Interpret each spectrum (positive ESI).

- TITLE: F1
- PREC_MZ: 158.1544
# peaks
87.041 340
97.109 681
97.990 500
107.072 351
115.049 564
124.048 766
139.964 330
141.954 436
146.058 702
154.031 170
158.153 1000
Ion formula probably C9H20NO+. Much of the strong signal is not assigned to this ion. Retention time: 4.6 min.

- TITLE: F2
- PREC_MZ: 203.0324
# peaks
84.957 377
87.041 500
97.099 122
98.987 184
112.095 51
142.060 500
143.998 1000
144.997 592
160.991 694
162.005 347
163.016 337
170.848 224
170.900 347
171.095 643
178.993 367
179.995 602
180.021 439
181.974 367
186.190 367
Ion formula probably C4H12O7P+. Much of the strong signal is not assigned to this ion. Retention time: 4.6 min.

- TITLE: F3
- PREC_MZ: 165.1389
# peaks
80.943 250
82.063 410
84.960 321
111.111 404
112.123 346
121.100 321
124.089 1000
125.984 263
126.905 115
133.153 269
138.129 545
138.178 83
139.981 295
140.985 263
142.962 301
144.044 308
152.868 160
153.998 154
Ion formula probably C10H17N2+. This scan alone may not settle the call. Much of the strong signal is not assigned to this ion. Retention time: 4.5 min.

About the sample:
Listed for the study as a whole: Homo sapiens, environmental samples
MS platform: maXis
Preparation in this study: Skin swabs extracted; C18 reversed-phase LC-MS/MS, positive mode, maXis qTOF.
Sample metadata: method: C18 reversed-phase, positive mode, maXis; material: Purel hand sanitizer
Title: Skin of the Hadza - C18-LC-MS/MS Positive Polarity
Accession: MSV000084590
